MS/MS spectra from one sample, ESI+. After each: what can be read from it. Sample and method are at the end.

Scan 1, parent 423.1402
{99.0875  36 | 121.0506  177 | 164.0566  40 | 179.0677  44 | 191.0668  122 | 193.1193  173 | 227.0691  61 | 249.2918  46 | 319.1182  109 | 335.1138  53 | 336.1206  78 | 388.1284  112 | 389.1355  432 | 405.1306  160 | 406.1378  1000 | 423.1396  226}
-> Precursor loses H2O to 405.1306. By mass alone: 121.0506 C5H5N4+. Ranked ion formulas (unconfirmed): C20H19N6O5+, score 0.14. tR 1.3 min.

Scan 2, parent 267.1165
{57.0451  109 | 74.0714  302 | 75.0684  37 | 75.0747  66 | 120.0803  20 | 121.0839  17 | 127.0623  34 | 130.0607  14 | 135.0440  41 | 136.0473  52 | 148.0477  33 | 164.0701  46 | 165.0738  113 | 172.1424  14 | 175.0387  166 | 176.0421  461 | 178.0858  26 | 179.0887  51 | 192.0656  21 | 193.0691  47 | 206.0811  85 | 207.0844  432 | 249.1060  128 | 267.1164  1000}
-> Precursor loses H2O to 249.1060. By mass alone: 74.0714 C2H8N3+, 57.0451 C2H5N2+. tR 1.3 min.

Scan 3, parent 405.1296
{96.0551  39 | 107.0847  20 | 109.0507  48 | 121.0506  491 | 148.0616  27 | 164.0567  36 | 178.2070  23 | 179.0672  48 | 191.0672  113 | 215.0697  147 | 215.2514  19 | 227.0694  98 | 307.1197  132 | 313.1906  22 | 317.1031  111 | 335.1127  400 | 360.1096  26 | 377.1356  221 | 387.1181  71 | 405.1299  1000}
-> Precursor loses H2O to 387.1181, CO to 377.1356. By mass alone: 164.0567 C6H6N5O+, 148.0616 C6H6N5+, 121.0506 C5H5N4+, 109.0507 C4H5N4+, 96.0551 C4H6N3+. Ranked ion formulas (unconfirmed): C20H17N6O4+, score 0.09. tR 1.2 min.

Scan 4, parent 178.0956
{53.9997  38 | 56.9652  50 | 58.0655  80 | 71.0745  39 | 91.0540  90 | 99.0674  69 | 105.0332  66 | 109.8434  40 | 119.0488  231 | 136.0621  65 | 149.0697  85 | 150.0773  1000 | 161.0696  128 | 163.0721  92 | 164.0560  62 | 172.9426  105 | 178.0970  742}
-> Precursor loses NH3 to 161.0696. By mass alone: 150.0773 C6H8N5+, 91.0540 C7H7+, 58.0655 C3H8N+. tR 1.2 min.

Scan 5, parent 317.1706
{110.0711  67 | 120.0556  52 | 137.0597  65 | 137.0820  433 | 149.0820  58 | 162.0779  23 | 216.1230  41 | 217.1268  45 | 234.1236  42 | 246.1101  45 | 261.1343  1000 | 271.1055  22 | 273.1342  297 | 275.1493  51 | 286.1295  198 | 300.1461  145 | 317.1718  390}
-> Precursor loses CH5N to 286.1295. Likely formula C15H20N6O2 ([M+H]+, ion C15H21N6O2+). tR 1.0 min.

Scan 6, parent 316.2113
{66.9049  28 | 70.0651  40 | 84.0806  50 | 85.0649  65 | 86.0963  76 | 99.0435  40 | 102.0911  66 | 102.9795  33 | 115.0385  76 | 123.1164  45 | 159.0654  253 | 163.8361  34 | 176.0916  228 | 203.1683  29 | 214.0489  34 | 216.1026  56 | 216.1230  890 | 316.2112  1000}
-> [M+H]+ of C16H29NO5; best candidate, uncertain: COC(=O)CCC(=O)OCCN1C(C)(C)CC(O)CC1(C)C. tR 1.1 min.
Chance of each structure for C16H29NO5 [M+H]+: 64% COC(=O)CCC(=O)OCCN1C(C)(C)CC(O)CC1(C)C | 6% C=C(CC(=O)OC)OOCCN1C(C)(C)CC(O)CC1(C)C | 3% COC(=O)CCC(=O)OCCN1C(C)(C)CCC(O)C1(C)C | 27% something else

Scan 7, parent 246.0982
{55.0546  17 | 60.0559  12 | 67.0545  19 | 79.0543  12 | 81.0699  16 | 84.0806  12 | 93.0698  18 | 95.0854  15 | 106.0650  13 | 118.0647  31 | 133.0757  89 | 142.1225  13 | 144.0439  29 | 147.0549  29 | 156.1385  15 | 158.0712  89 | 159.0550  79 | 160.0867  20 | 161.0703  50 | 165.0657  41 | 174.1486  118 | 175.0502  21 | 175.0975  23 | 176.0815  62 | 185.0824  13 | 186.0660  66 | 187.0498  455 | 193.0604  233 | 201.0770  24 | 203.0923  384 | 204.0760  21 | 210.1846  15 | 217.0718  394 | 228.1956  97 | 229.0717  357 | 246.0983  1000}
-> Precursor loses NH3 to 229.0717, HNCO to 203.0923. Tentatively N=C1NC(=O)C(=C2CCNC(=O)c3[nH]ccc32)N1 or a related isomer (C11H11N5O2, [M+H]+). tR 1.1 min.
Chance of each structure for C11H11N5O2 [M+H]+: 50% N=C1NC(=O)C(=C2CCNC(=O)c3[nH]ccc32)N1 | 6% NC1=NC(=C2CNC(=O)c3[nH]ccc3C2)C(=O)N1 | 44% something else

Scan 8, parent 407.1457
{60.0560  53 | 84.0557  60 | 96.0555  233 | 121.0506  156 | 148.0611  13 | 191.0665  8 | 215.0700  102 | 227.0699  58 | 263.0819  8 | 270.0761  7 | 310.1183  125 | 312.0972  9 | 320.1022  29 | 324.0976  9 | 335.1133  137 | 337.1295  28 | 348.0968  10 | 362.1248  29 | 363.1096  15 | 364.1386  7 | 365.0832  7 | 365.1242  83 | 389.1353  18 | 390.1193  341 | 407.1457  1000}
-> Precursor loses NH3 to 390.1193. By mass alone: 121.0506 C5H5N4+, 96.0555 C4H6N3+, 84.0557 C3H6N3+. Ranked ion formulas (unconfirmed): C20H19N6O4+, score 0.80. If right, neutral C20H18N6O4, [M+H]+. tR 1.2 min.

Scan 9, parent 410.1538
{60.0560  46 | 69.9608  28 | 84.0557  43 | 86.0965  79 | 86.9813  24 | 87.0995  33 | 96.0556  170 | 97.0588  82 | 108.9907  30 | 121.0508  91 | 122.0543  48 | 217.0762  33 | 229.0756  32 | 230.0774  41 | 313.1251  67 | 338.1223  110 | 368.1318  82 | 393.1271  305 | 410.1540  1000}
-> Precursor loses NH3 to 393.1271. By mass alone: 121.0508 C5H5N4+, 96.0556 C4H6N3+, 86.0965 C5H12N+, 84.0557 C3H6N3+. tR 1.3 min.

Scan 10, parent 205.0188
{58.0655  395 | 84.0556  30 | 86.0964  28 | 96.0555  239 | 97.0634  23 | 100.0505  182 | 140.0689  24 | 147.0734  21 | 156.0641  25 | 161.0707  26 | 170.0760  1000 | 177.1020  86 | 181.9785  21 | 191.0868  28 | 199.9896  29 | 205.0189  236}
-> Unknown. tR 1.2 min.

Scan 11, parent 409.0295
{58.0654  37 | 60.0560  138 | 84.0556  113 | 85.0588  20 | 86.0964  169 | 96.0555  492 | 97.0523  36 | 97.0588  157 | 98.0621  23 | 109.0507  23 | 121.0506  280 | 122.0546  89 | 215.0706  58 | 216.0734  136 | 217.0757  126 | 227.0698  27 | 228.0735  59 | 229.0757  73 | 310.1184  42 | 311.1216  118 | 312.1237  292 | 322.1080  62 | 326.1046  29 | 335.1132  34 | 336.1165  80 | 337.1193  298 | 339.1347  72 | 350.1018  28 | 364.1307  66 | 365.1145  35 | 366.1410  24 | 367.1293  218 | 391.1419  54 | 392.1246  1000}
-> By mass alone: 121.0506 C5H5N4+, 96.0555 C4H6N3+, 86.0964 C5H12N+, 84.0556 C3H6N3+. tR 1.2 min.

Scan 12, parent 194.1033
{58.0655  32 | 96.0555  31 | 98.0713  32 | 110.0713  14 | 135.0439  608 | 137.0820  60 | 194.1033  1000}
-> Ion formula C8H12N5O+; adduct and structure open. A better scan would help confirm this. tR 1.0 min.

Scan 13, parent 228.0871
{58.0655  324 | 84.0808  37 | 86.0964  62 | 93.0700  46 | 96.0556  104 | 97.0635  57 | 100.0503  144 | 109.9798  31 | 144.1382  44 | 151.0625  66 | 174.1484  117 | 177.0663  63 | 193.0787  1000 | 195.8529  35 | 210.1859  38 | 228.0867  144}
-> Tentative composition C11H10N5O+. A better scan would help confirm this. tR 1.0 min.

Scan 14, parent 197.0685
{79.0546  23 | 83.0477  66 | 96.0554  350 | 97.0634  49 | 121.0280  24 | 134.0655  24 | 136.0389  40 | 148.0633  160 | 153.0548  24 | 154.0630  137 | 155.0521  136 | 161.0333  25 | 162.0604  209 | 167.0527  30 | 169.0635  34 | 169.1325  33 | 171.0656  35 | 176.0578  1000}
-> Precursor loses HNCO to 154.0630. Tentative composition C10H10N2NaO+. This ion alone may not settle the call. Some main peaks are unassigned, so the spectrum may be mixed. tR 1.1 min.

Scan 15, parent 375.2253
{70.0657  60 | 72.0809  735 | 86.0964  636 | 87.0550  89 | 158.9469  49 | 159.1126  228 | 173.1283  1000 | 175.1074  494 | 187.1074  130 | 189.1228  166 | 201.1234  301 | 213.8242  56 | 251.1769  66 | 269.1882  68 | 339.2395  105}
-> By mass alone: 173.1283 C8H17N2O2+, 159.1126 C7H15N2O2+, 87.0550 C3H7N2O+, 86.0964 C5H12N+, 72.0809 C4H10N+. tR 1.2 min.

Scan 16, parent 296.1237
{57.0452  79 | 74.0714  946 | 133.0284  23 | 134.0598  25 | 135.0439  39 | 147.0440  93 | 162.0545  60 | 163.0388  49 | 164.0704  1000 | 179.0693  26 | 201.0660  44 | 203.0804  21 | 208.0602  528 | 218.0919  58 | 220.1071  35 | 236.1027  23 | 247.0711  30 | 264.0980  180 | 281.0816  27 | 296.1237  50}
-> Precursor loses CH4O to 264.0980. Likely formula C13H17N3O5 ([M+H]+, ion C13H18N3O5+). tR 1.3 min.

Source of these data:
Source given for the study: environmental samples
MS platform: Q Exactive
Study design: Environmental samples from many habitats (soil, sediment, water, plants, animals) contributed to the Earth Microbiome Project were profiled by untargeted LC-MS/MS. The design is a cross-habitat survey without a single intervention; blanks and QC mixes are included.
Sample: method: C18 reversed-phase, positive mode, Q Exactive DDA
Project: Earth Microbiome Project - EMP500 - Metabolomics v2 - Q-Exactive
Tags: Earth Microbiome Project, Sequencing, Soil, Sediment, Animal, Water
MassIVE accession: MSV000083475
